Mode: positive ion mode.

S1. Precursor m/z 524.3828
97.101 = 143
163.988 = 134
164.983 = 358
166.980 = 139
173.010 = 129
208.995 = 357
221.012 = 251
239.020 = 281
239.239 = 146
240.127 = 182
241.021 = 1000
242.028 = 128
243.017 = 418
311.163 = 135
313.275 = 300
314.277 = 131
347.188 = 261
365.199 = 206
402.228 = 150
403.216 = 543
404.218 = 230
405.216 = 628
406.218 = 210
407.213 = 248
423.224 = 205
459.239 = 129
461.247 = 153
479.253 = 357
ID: Fragments with one fitting formula: 97.101 C7H13+. Observed at 7.9 min.

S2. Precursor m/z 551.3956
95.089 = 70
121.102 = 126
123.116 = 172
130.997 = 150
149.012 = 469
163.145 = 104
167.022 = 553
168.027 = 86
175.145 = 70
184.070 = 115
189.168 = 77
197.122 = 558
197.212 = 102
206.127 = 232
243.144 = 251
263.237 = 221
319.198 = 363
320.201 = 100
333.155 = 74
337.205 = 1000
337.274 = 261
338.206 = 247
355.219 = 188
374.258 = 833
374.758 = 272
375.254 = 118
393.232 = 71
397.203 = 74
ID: Fragments with one fitting formula: 123.116 C9H15+, 121.102 C9H13+. Observed at 7.7 min.

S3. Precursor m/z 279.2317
79.056 = 285
81.069 = 228 "C6H9+ loss of C12H22O2"
91.054 = 284 "C7H7+ loss of C11H24O2"
93.069 = 97
95.086 = 1000 "C7H11+ loss of C11H20O2"
96.090 = 114
105.069 = 80 "C8H9+ loss of C10H22O2"
105.084 = 79
107.085 = 202 "C8H11+ loss of C10H20O2"
108.090 = 60
109.101 = 776 "C8H13+ loss of C10H18O2"
119.087 = 108
121.102 = 175
123.081 = 74
123.116 = 223 "C9H15+ loss of C9H16O2"
131.089 = 123
133.102 = 106 "C10H13+ loss of C8H18O2"
135.118 = 161
137.133 = 100 "C10H17+ loss of C8H14O2"
145.100 = 188 "C11H13+ loss of C7H18O2"
147.117 = 65 "C11H15+ loss of C7H16O2"
149.026 = 53
149.146 = 59
159.117 = 86
161.133 = 107 "C12H17+ loss of C6H14O2"
163.145 = 64
173.131 = 52
279.229 = 121 "C18H31O2+ precursor"
ID: Likely the lipid FA 18:3 (C18H30O2, [M+H]+). Estimated probability 0.80. Observed at 7.7 min.

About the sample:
Sample origin: Homo sapiens
Instrument: maXis
Extract: methanol-water (4:1)
Material: breast milk
Clinical group: healthy
Method: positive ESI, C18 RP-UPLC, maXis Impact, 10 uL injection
Tags: breast milk, GNPS, SEED CMI
Repository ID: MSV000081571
